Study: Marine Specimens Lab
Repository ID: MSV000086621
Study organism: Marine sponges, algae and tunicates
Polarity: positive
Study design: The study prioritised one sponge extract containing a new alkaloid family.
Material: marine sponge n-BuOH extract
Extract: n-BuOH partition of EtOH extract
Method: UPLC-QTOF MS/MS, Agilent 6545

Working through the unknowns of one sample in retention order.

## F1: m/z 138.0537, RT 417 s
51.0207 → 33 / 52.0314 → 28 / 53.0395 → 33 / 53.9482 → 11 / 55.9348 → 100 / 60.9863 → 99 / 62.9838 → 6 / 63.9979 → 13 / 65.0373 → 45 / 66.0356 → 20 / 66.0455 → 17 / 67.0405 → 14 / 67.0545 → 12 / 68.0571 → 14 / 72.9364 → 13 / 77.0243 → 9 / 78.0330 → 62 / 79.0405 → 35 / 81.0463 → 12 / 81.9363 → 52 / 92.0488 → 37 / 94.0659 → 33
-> Composition C7H8NO2+; not identified further. Some main peaks are unassigned, so the spectrum may be mixed.

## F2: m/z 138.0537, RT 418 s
51.0241 → 23 (C4H3+ loss of C3H5NO2) / 52.0301 → 40 / 55.9345 → 100 / 56.9397 → 8 / 57.0751 → 9 / 60.9875 → 57 / 61.9491 → 13 / 62.9815 → 8 / 65.0384 → 41 (C5H5+ loss of C2H3NO2) / 66.0347 → 20 (C4H4N+ loss of C3H4O2) / 67.0393 → 11 / 67.0534 → 10 (C5H7+ loss of C2HNO2) / 78.0325 → 48 (C5H4N+ loss of C2H4O2) / 79.0417 → 50 / 80.0478 → 24 / 81.9377 → 54 / 82.9352 → 16 / 92.0486 → 70 (C6H6N+ loss of CH2O2) / 93.0568 → 73 / 94.0646 → 57 (C6H8N+ loss of CO2) / 106.9467 → 8 / 109.9439 → 9
-> Composition C7H8NO2+; not identified further. Likely class: Pyridines and derivatives. Confidence 1.00.

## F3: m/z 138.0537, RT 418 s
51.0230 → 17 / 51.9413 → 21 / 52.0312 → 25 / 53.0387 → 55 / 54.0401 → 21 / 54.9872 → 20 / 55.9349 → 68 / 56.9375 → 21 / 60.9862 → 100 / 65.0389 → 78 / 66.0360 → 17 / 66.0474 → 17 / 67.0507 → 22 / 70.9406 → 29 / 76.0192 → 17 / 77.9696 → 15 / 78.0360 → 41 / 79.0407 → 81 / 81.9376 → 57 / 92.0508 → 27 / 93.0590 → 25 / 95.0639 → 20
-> Composition C7H8NO2+; not identified further. Some main peaks are unassigned, so the spectrum may be mixed.

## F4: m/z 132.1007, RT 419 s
55.9338 → 5 / 58.0639 → 100 (C3H8N+ loss of C3H6O2) / 59.0583 → 3 / 59.0692 → 16 / 65.0372 → 5 (C5H5+ loss of CH9NO2) / 72.9350 → 14
-> C6H14NO2+; most likely C6H13NO2 as [M+H]+. No structure assigned. Likely class: Carboxylic acids and derivatives. Confidence 0.71.

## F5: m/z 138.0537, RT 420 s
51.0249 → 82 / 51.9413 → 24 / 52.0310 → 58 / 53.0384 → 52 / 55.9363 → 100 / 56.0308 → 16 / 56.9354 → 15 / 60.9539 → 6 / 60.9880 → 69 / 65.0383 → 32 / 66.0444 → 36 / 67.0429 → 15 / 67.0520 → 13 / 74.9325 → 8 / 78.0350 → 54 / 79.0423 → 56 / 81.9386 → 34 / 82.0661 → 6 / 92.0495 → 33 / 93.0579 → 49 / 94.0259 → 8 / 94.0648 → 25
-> Composition C7H8NO2+; not identified further.
